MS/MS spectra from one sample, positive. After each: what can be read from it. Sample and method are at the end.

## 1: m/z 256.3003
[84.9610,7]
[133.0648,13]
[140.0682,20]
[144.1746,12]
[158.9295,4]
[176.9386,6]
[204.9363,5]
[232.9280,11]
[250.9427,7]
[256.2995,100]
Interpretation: Ion formula probably C17H38N+. This spectrum alone may not be enough to confirm it. Retention 266 s.

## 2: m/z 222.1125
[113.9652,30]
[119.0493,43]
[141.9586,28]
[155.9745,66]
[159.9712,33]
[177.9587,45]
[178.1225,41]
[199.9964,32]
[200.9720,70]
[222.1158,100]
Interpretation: Losses from the precursor: CO2 to 178.1225. Retention 253 s.

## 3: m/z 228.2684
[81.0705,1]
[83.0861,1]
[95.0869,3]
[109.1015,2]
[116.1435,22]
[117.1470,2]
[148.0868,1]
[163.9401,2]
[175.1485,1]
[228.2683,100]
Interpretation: Ion formula C15H34N+; adduct and structure open. Likely class: Organonitrogen compounds. A better scan would help confirm this. (p = 0.95). Retention 269 s.
Peak assignments: 83.0861 C6H11+; 116.1435 C7H18N+; 228.2683 C15H34N+ (precursor)

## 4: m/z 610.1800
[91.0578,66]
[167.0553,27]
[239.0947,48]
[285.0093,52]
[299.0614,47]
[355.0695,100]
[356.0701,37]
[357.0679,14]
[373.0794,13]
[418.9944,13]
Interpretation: Likely siloxane background ion. (p = 0.95). Retention 263 s.

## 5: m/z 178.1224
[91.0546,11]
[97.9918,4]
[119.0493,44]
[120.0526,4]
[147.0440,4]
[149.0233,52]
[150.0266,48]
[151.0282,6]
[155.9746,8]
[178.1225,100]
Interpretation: Ion formula probably C11H16NO+. Retention 261 s.

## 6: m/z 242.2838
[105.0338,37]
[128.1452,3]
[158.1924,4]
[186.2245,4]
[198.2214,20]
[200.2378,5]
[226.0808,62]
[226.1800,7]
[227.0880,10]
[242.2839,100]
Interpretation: Ion formula probably C16H36N+. This spectrum alone may not be enough to confirm it. Retention 259 s.

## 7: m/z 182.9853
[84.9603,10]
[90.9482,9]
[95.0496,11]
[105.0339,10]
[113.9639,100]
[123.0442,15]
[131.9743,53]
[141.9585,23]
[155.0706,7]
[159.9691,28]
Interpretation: Likely inorganic or metal-containing ion. (p = 0.80). Retention 262 s.

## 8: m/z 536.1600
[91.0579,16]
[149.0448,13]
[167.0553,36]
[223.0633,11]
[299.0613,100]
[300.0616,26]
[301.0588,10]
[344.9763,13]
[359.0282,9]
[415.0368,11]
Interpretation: Likely siloxane background ion. (p = 0.95). Retention 265 s.

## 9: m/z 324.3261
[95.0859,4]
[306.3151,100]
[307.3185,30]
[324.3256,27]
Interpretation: C21H42NO+; most likely C21H41NO as [M+H]+. No structure assigned. (p = 0.75). Retention 272 s.
Peak assignments: 306.3151 C21H40N+; 324.3256 C21H42NO+ (precursor)

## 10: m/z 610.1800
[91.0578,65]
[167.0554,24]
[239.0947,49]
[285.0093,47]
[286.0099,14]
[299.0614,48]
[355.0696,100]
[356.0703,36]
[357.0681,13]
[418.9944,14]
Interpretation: Likely siloxane background ion. (p = 0.95). Retention 257 s.

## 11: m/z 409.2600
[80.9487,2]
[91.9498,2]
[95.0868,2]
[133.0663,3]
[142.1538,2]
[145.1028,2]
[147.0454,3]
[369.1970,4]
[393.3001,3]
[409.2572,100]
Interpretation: Ion formula probably C23H37O6+. A better scan would help confirm this. Retention 258 s.

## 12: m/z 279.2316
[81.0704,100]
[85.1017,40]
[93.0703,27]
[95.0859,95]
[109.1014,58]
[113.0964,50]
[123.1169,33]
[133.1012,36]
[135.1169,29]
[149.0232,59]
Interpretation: Fragments with one fitting formula: 135.1169 C10H15+, 133.1012 C10H13+, 123.1169 C9H15+, 109.1014 C8H13+, 95.0859 C7H11+, 93.0703 C7H9+, 85.1017 C6H13+, 81.0704 C6H9+. Retention 264 s.

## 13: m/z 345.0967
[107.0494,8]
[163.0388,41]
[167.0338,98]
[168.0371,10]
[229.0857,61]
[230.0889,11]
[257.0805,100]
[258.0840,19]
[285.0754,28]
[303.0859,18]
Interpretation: [M+H]+ of C18H16O7; best candidate, uncertain: COc1cc(O)c2c(c1)OC(c1ccc(O)cc1)C(OC(C)=O)C2=O. Likely class: Flavonoids. (p = 0.54). Retention 272 s.
Chance of each structure for C18H16O7 [M+H]+: COc1cc(O)c2c(c1)OC(c1ccc(O)cc1)C(OC(C)=O)C2=O 0.54; not listed 0.46
Peak assignments: 107.0494 C7H7O+; 163.0388 C9H7O3+; 167.0338 C8H7O4+; 229.0857 C14H13O3+; 257.0805 C15H13O4+; 285.0754 C16H13O5+; 303.0859 C16H15O6+

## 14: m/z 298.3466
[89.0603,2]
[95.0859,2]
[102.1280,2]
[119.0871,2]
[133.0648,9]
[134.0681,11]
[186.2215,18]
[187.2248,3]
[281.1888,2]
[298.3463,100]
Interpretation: Ion formula probably C20H44N+. A better scan would help confirm this. Retention 269 s.

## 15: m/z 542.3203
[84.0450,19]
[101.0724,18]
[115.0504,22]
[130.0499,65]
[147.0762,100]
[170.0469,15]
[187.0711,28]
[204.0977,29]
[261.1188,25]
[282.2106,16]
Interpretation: Fragments with one fitting formula: 147.0762 C5H11N2O3+, 130.0499 C5H8NO3+, 115.0504 C4H7N2O2+, 84.0450 C4H6NO+. Possible markers: 84.0450 (glutamate or glutamine fragment). Retention 251 s.

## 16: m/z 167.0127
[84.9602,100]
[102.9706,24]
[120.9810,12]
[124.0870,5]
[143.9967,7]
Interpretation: Likely inorganic or metal-containing ion. (p = 0.80). Retention 266 s.

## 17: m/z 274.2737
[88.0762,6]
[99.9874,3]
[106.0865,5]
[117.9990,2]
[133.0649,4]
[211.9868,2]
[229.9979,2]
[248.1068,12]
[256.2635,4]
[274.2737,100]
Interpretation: Ion formula C16H36NO2+; adduct and structure open. Retention 270 s.

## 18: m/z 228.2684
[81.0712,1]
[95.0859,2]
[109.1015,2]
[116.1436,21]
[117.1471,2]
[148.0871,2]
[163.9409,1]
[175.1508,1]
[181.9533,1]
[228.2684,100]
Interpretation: Ion formula C15H34N+; adduct and structure open. Likely class: Organonitrogen compounds. A better scan would help confirm this. (p = 0.98). Retention 275 s.
Peak assignments: 116.1436 C7H18N+; 228.2684 C15H34N+ (precursor)

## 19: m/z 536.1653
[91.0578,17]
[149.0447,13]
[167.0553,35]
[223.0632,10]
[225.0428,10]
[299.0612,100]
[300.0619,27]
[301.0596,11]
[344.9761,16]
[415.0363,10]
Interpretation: Likely siloxane background ion. (p = 0.95). Retention 271 s.

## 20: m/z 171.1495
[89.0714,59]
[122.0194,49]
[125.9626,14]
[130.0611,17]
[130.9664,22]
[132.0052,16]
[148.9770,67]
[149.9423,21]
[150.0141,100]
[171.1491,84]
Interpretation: Ion formula probably C9H19N2O+. This spectrum alone may not be enough to confirm it. Some main peaks are unassigned, so the spectrum may be mixed. Retention 267 s.

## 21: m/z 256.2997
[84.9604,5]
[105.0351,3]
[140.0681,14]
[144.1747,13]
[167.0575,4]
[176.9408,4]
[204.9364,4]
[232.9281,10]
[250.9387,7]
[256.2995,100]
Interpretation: Ion formula C17H38N+; adduct and structure open. A better scan would help confirm this. Retention 254 s.

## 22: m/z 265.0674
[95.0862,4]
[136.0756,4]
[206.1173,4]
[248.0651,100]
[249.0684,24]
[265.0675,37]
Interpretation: Ranked ion formulas (unconfirmed): C9H17N2O3S2+ (score 0.08, explains 55%). Retention 274 s.

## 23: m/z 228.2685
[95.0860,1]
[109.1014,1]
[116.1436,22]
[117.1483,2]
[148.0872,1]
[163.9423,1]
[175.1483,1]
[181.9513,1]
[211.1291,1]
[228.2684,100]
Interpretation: Ion formula C15H34N+; adduct and structure open. Likely class: Organonitrogen compounds. A better scan would help confirm this. (p = 0.98). Retention 263 s.
Peak assignments: 116.1436 C7H18N+; 228.2684 C15H34N+ (precursor)

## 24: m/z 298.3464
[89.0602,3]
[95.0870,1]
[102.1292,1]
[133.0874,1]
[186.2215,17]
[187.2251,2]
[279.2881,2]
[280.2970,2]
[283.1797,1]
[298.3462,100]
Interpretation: Ion formula probably C20H44N+. Likely class: Organonitrogen compounds. (p = 0.66). Retention 260 s.
Peak assignments: 186.2215 C12H28N+; 298.3462 C20H44N+ (precursor)

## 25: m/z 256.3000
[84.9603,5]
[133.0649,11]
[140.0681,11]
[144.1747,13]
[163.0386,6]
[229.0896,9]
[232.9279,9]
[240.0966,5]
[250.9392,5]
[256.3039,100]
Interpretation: Fragments with one fitting formula: 144.1747 C9H22N+. Retention 274 s.

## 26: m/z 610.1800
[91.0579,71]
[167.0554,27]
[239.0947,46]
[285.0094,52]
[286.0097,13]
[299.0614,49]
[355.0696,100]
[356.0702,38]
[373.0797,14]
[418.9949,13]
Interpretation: Likely siloxane background ion. (p = 0.95). Retention 275 s.

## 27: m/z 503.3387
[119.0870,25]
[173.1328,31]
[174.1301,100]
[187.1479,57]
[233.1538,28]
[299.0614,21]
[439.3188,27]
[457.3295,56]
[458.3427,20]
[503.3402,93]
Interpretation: Ion formula probably C30H47O6+. Another ion of the same compound would help confirm this. Retention 254 s.

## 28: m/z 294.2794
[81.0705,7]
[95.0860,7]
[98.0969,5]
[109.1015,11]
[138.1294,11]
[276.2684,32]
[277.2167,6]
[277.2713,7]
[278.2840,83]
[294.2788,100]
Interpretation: Ion formula C19H36NO+; adduct and structure open. Retention 267 s.

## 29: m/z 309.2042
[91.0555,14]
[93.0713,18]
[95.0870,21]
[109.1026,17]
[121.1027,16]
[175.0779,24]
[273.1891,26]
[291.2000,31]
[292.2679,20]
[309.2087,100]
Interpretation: Ion formula C18H29O4+; adduct and structure open. A better scan would help confirm this. Retention 268 s.

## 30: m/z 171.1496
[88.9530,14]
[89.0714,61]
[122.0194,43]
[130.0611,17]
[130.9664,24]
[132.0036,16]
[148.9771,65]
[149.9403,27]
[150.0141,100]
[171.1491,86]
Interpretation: Ion formula probably C9H19N2O+. This spectrum alone may not be enough to confirm it. Some main peaks are unassigned, so the spectrum may be mixed. Retention 258 s.

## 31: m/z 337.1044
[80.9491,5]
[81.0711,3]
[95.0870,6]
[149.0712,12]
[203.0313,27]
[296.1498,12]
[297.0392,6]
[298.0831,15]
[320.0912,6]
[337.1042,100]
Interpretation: Ion formula probably C18H18NaO5+. Retention 274 s.

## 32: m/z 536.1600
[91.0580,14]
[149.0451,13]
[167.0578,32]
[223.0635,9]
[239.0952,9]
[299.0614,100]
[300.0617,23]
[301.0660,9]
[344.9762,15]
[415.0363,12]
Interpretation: Likely siloxane background ion. (p = 0.95). Retention 259 s.

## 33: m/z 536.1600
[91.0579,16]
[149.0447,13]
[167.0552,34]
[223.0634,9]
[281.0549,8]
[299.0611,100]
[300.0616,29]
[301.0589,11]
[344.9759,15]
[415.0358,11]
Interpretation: Likely siloxane background ion. (p = 0.95). Retention 253 s.

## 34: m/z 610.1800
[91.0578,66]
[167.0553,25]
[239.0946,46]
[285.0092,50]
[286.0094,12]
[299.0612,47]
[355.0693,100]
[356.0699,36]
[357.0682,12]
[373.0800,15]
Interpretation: Likely siloxane background ion. (p = 0.95). Retention 269 s.

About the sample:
Species named by the depositors: Homo sapiens
MS platform: Q Exactive
Preparation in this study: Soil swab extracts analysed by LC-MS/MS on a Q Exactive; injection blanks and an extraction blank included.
Run details: treatment: corpse decomposition; material: soil beneath corpse left hip; health: post rupture; time: 6 days since placement; setting: pine forest
Project: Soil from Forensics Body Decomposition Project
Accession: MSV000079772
